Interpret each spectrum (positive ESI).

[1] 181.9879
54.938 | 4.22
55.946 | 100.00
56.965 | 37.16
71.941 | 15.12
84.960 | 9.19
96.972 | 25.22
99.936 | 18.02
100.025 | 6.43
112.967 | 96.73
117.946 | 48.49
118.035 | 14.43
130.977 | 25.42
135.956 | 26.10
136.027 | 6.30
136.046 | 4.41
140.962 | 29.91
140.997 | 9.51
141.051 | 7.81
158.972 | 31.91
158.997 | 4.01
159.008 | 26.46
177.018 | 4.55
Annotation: Likely inorganic or metal-containing ion. It comes off at 2.7 min.

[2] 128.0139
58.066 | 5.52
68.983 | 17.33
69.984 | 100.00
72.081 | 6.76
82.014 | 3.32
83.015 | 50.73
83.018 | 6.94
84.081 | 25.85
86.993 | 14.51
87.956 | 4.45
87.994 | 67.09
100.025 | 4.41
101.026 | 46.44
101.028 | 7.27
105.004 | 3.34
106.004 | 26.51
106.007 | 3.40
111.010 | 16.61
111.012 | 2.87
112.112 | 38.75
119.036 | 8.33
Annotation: Unknown. It comes off at 2.7 min.

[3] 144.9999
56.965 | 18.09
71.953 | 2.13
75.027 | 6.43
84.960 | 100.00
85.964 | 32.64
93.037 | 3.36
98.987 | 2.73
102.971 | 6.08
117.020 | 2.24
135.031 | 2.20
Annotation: Likely inorganic or metal-containing ion. It comes off at 2.7 min.

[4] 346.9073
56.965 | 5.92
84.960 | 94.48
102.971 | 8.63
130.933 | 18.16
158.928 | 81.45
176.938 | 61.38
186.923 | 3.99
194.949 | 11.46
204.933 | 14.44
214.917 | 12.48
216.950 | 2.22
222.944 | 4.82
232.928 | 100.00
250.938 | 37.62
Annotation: Likely inorganic or metal-containing ion. It comes off at 2.7 min.

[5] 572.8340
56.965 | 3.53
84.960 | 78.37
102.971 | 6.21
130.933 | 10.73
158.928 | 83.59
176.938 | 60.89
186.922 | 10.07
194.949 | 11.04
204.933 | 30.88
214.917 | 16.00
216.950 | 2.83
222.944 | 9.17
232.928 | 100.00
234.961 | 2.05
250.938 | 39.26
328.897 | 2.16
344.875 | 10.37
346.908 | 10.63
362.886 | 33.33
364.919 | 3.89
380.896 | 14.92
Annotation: Likely inorganic or metal-containing ion. It comes off at 2.7 min.

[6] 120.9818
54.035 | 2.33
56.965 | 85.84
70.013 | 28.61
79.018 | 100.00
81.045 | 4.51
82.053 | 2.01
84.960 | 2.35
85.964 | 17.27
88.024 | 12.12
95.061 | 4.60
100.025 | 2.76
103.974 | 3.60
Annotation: Losses from the precursor: CH2O2 + H2O to 56.965. It comes off at 2.7 min.

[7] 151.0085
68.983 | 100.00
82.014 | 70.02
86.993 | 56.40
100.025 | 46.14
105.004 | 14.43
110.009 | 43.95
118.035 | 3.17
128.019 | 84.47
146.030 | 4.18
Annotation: Likely magnesium adduct ion: MgC3H6NO3Na+. It comes off at 2.8 min.

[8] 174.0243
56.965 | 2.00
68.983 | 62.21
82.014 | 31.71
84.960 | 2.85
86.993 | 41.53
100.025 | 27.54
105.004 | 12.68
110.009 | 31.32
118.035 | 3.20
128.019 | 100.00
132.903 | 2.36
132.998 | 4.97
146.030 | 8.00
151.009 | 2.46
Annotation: Likely magnesium adduct ion: MgC4H8NO5+. It comes off at 2.8 min.

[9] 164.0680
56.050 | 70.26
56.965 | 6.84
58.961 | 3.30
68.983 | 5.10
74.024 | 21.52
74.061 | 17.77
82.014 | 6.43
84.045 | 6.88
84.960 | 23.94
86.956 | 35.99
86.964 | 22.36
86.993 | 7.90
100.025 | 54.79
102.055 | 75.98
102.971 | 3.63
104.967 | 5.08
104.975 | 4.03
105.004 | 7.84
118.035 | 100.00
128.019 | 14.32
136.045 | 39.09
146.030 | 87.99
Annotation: By mass alone: 102.055 C4H8NO2+, 84.045 C4H6NO+, 74.061 C3H8NO+, 74.024 C2H4NO2+, 56.050 C3H6N+. It comes off at 2.8 min.

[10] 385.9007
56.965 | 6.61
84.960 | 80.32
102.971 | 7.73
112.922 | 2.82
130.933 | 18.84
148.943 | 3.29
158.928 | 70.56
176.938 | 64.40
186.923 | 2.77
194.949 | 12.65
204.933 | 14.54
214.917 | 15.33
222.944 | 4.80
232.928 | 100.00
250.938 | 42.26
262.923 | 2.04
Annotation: Likely inorganic or metal-containing ion. It comes off at 2.9 min.

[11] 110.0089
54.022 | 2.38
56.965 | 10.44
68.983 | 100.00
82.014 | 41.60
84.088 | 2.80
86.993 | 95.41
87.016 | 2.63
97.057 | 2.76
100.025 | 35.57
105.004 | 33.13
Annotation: Likely magnesium adduct ion: MgC3H4NO2+. It comes off at 2.9 min.

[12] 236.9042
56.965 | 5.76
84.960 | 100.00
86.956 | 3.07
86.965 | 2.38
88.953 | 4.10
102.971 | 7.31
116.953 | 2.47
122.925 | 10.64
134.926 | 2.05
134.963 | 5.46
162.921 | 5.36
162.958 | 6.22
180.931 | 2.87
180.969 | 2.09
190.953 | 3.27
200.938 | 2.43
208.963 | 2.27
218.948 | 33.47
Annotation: Likely inorganic or metal-containing ion. It comes off at 2.9 min.

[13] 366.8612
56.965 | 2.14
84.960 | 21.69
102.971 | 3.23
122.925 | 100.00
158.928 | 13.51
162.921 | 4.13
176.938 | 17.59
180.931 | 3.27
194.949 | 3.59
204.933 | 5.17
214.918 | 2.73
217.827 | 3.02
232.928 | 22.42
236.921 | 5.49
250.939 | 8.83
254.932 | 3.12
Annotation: Likely inorganic or metal-containing ion. It comes off at 2.9 min.

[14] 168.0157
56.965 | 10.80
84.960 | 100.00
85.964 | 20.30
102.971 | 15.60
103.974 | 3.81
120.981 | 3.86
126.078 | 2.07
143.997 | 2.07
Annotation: Likely inorganic or metal-containing ion. It comes off at 2.9 min.

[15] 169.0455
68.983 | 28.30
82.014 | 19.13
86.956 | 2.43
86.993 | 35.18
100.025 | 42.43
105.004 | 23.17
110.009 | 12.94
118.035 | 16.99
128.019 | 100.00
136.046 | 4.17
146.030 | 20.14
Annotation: Likely magnesium adduct ion: MgC5H9N2O3+. It comes off at 2.9 min.

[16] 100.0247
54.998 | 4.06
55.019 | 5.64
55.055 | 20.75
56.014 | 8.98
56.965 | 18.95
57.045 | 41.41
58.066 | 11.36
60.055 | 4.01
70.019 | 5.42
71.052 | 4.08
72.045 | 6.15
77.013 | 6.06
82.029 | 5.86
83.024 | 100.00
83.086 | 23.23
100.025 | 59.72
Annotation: Unknown. It comes off at 2.9 min.

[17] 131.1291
60.056 | 25.27
72.081 | 100.00 "C4H10N+"
97.076 | 5.28
114.103 | 16.78 "C5H12N3+"
131.129 | 8.86 "precursor"
Annotation: [M+H]+ of C5H14N4; probably Agmatine, N=C(N)NCCCCN or a near isomer. Class: Organonitrogen compounds. It comes off at 2.9 min.
Ranked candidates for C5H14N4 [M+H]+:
  Agmatine, N=C(N)NCCCCN 0.47
  something else 0.53

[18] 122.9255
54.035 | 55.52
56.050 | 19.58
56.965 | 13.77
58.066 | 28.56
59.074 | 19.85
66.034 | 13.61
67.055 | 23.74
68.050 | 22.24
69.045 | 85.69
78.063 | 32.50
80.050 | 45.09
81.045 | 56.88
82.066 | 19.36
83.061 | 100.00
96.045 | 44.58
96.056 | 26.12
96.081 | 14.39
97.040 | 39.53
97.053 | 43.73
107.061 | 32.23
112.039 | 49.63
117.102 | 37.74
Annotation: Unknown. It comes off at 3.0 min.

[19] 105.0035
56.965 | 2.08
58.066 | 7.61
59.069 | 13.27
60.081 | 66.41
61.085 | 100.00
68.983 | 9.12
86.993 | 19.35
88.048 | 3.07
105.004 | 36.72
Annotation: Losses from the precursor: H2O to 86.993. It comes off at 3.0 min.

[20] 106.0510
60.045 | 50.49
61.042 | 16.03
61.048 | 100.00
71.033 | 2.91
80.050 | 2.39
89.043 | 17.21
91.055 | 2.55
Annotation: Losses from the precursor: CH2O2 to 60.045. By mass alone: 60.045 C2H6NO+. It comes off at 3.0 min.

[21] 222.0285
56.050 | 2.18
56.965 | 2.43
71.074 | 31.47
86.097 | 100.00 "C5H12N+"
104.107 | 2.06
162.956 | 59.23 "C2H5KO4P+"
222.029 | 51.03 "precursor"
Annotation: Tentatively Phosphocholine, C[N+](C)(C)CCOP(=O)([O-])O or a related isomer (C5H14NO4P, [M+K]+). It comes off at 3.0 min.
Ranked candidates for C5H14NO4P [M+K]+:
  Phosphocholine, C[N+](C)(C)CCOP(=O)([O-])O 0.46
  something else 0.54

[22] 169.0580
67.055 | 3.19
68.983 | 26.44
81.070 | 5.38
82.014 | 17.90
86.956 | 4.51
86.964 | 2.48
86.993 | 35.25
95.086 | 2.24
100.025 | 43.26
105.004 | 29.27
109.065 | 2.54
110.009 | 12.24
118.035 | 24.78
123.014 | 2.10
124.037 | 3.60
128.019 | 100.00
136.045 | 5.38
146.030 | 24.63
151.024 | 13.59
151.048 | 75.54 "C5H8N2NaO2+"
152.032 | 35.57 "C5H7NNaO3+"
169.058 | 16.22 "precursor"
Annotation: Tentatively Glutamine, NC(=O)CCC(N)C(=O)O or a related isomer (C5H10N2O3, [M+Na]+). It comes off at 3.0 min.
Ranked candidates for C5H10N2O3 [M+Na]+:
  Glutamine, NC(=O)CCC(N)C(=O)O 0.23
  Isoglutamine, NC(=O)C(N)CCC(=O)O 0.04
  something else 0.73

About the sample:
Sample origin: Arabidopsis thaliana
Mass spectrometer: Q Exactive
Genotype: wild type (Col)
Setting: ambient light
Method: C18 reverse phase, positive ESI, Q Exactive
Material: leaves
Extract: methanol-water (1:1)
Time: 0 h after wounding
Treatment: wounding
Dataset: Athaliana WT mutant 0-6h positive mode
Repository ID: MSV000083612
